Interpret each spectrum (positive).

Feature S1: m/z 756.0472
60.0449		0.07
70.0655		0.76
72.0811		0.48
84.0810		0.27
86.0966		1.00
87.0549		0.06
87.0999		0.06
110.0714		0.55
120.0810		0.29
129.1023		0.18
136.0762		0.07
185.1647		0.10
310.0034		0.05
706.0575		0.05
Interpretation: By mass alone: 136.0762 C8H10NO+, 129.1023 C6H13N2O+, 120.0810 C8H10N+, 110.0714 C5H8N3+, 87.0549 C3H7N2O+, 86.0966 C5H12N+, 84.0810 C5H10N+, 72.0811 C4H10N+, 70.0655 C4H8N+, 60.0449 C2H6NO+. No formula scored well. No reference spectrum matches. Elutes at 3.5 min.

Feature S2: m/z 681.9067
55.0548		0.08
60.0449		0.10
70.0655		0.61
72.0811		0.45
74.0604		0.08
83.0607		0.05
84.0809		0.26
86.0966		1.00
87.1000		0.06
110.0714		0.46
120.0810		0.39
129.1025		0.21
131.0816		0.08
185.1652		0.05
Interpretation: By mass alone: 131.0816 C5H11N2O2+, 129.1025 C6H13N2O+, 120.0810 C8H10N+, 110.0714 C5H8N3+, 86.0966 C5H12N+, 84.0809 C5H10N+, 74.0604 C3H8NO+, 72.0811 C4H10N+, 70.0655 C4H8N+, 60.0449 C2H6NO+, 55.0548 C4H7+. No formula scored well. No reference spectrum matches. Elutes at 3.6 min.

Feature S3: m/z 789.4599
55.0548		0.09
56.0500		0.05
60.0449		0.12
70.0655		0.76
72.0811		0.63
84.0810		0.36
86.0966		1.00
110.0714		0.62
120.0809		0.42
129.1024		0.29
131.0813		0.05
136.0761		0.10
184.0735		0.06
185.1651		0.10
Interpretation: By mass alone: 136.0761 C8H10NO+, 131.0813 C5H11N2O2+, 129.1024 C6H13N2O+, 120.0809 C8H10N+, 110.0714 C5H8N3+, 86.0966 C5H12N+, 84.0810 C5H10N+, 72.0811 C4H10N+, 70.0655 C4H8N+, 60.0449 C2H6NO+, 56.0500 C3H6N+, 55.0548 C4H7+. No formula scored well. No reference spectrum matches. Elutes at 3.7 min.

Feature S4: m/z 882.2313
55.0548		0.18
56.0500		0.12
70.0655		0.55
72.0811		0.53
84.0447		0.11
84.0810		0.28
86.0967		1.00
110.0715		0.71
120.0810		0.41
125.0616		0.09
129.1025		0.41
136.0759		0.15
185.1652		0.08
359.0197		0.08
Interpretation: By mass alone: 136.0759 C8H10NO+, 129.1025 C6H13N2O+, 120.0810 C8H10N+, 110.0715 C5H8N3+, 86.0967 C5H12N+, 84.0810 C5H10N+, 84.0447 C4H6NO+, 72.0811 C4H10N+, 70.0655 C4H8N+, 56.0500 C3H6N+, 55.0548 C4H7+. No formula scored well. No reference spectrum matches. Elutes at 3.8 min.

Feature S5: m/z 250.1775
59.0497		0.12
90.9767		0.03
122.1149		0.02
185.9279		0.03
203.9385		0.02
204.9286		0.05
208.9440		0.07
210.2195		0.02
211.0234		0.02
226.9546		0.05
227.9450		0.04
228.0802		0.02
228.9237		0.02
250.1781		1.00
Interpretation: Best ion formula, uncertain: C13H25NNaO2+. This ion alone may not settle the call. Elutes at 4.0 min.

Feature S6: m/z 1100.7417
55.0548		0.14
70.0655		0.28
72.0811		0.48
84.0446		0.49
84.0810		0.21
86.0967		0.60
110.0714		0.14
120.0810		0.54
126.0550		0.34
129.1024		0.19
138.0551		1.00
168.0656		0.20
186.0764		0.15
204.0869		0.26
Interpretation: By mass alone: 168.0656 C8H10NO3+, 138.0551 C7H8NO2+, 129.1024 C6H13N2O+, 126.0550 C6H8NO2+, 120.0810 C8H10N+, 110.0714 C5H8N3+, 86.0967 C5H12N+, 84.0810 C5H10N+, 84.0446 C4H6NO+, 72.0811 C4H10N+, 70.0655 C4H8N+, 55.0548 C4H7+. No formula scored well. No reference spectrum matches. Elutes at 4.4 min.

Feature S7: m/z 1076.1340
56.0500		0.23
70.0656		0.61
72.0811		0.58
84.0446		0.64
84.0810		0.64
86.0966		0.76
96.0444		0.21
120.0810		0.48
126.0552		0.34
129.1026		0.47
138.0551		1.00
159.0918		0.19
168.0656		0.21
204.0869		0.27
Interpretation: By mass alone: 168.0656 C8H10NO3+, 159.0918 C10H11N2+, 138.0551 C7H8NO2+, 129.1026 C6H13N2O+, 126.0552 C6H8NO2+, 120.0810 C8H10N+, 96.0444 C5H6NO+, 86.0966 C5H12N+, 84.0810 C5H10N+, 84.0446 C4H6NO+, 72.0811 C4H10N+, 70.0656 C4H8N+, 56.0500 C3H6N+. No formula scored well. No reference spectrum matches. Elutes at 4.4 min.

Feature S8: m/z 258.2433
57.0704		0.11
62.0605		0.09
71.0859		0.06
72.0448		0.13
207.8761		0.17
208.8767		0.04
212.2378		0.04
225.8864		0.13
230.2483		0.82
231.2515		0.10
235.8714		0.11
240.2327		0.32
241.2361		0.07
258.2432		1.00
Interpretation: C15H32NO2+; most likely C15H31NO2 as [M+H]+. No structure assigned. (p = 0.89). Elutes at 5.2 min.
Peak assignments: 258.2432 C15H32NO2+ (precursor); 240.2327 C15H30NO+; 230.2483 C14H32NO+; 212.2378 C14H30N+; 72.0448 C3H6NO+; 71.0859 C5H11+; 62.0605 C2H8NO+; 57.0704 C4H9+
Possible structures for C15H31NO2 [M+H]+ (probability): 0.20 CCCCCCCCCCCCN(C=O)CCO (in silico); 0.80 something else

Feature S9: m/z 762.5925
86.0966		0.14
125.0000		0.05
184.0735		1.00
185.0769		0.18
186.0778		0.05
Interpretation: A weak lead: PC 34:1, C42H82NO8P, [M+H]+. The selected precursor is its M+2 isotope peak. (p = 0.66). Elutes at 5.7 min.

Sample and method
Acquired on: Q Exactive
Sample: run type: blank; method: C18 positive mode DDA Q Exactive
Data set: Maternal Infant Mouse Antibiotics
Accession: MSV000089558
